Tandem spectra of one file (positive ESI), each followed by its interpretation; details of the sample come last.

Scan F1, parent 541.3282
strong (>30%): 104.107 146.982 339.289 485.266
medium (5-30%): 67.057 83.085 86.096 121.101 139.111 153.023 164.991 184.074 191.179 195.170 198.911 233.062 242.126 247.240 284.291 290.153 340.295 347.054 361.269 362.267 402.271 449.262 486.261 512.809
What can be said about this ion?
Losses from the precursor: C4H8 to 485.266. Retention 404 s.

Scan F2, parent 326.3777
strong (>30%): 326.378 [C22H48N+ precursor]
medium (5-30%): 186.221 [C12H28N+]
weak (<5%): 69.035 70.064 98.983 101.057 110.059 115.961 121.103 141.092 152.113 171.073 180.035 185.214 187.223 189.986 191.046 193.122 196.132 208.166 213.005 215.025 226.045 233.039 234.015 249.190 249.215 283.162
Annotation?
[M]+ of C22H48N; a weak lead is Didecyl-dimethylammonium, CCCCCCCCCC[N+](C)(C)CCCCCCCCCC or something close to it. Estimated probability 0.58. Retention 405 s.
Possible structures for C22H48N [M]+ (probability): Didecyl-dimethylammonium, CCCCCCCCCC[N+](C)(C)CCCCCCCCCC: 0.58; other: 0.42

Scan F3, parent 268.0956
strong (>30%): 184.111 [C13H14N+ (C3O3 lost)] 212.106 [C14H14NO+ (C2O2 lost)] 268.097 [C16H14NO3+ precursor]
medium (5-30%): 91.054 [C7H7+] 115.053 [C9H7+] 129.073 136.064 155.081 169.088 185.116 210.079 213.112
weak (<5%): 113.106 123.013 139.055 [C11H7+] 146.921 152.059 198.091 [C13H12NO+ (C3H2O2 lost)] 201.002 240.100 [C15H14NO2+ (CO lost)]
What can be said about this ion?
The ion is C16H14NO3+. Class: Coumarins and derivatives. Estimated probability 0.97. Retention 335 s.
Possible structures for C16H15NO4 [M+H-H2O]+ (probability): Coumarin 343, O=C(O)c1cc2cc3c4c(c2oc1=O)CCCN4CCC3: 0.30; other: 0.70

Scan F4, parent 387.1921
strong (>30%): 175.015 [C6H8O4P+] 331.131 [C15H24O6P+ (C4H8 lost)]
medium (5-30%): 98.986 176.017 231.079 [C10H16O4P+] 275.068 [C11H16O6P+] 332.133 387.191 [C19H32O6P+ precursor]
weak (<5%): 83.049 84.055 105.073 129.068 134.977 171.106 211.096 217.147 227.044 232.081 238.034 243.077 265.049 276.072 313.128 316.044 329.172 333.124 345.154 356.126
What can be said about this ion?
Best ion formula, uncertain: C19H32O6P+. Estimated probability 0.66. Retention 346 s.
Possible structures for C19H31O6P [M+H]+ (probability): CC(C)(C)c1ccc(OP2(=O)OCC(CO)(CO)CO2)c(C(C)(C)C)c1 (in silico): 0.18; other: 0.82

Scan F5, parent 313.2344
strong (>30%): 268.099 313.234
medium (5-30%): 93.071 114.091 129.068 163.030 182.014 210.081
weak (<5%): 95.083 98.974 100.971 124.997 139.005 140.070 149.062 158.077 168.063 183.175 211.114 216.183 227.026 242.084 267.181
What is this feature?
Best ion formula, uncertain: C18H33O4+. The call may need more than this one scan. Retention 399 s.

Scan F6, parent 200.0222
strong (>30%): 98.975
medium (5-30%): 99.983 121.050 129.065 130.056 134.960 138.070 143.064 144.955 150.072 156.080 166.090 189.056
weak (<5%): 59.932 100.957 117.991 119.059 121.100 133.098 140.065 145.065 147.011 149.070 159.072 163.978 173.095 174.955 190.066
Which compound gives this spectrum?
Reads as inorganic or metal-containing ion. This scan alone may not settle the call. Estimated probability 0.78. Retention 382 s.

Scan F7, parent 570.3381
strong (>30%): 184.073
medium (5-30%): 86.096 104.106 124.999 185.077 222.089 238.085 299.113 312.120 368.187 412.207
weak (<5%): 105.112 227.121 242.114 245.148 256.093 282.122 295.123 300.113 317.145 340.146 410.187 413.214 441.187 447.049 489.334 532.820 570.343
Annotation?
No annotation. Retention 383 s.

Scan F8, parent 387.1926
strong (>30%): 175.015 [C6H8O4P+] 331.129 [C15H24O6P+ (C4H8 lost)]
medium (5-30%): 83.050 98.984 [H4O4P+] 181.025 [C5H10O5P+] 231.079 [C10H16O4P+] 275.065 [C11H16O6P+] 276.069
weak (<5%): 101.062 104.994 113.106 139.073 147.118 153.095 176.021 177.021 203.864 208.983 222.084 251.160 251.202 283.104 298.072 319.197 332.136
Annotation?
Best ion formula, uncertain: C19H32O6P+. Estimated probability 0.66. Retention 345 s.
Possible structures for C19H31O6P [M+H]+ (probability): CC(C)(C)c1ccc(OP2(=O)OCC(CO)(CO)CO2)c(C(C)(C)C)c1 (in silico): 0.18; other: 0.82

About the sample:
MS platform: impact
Study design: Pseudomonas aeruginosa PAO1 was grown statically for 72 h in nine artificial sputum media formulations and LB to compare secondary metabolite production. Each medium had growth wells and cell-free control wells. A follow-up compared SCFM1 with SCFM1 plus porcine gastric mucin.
Sample metadata: time: 72 h; medium: SCFM2 artificial sputum medium; run type: medium control; setting: static 24-well plate, 37 C
Study: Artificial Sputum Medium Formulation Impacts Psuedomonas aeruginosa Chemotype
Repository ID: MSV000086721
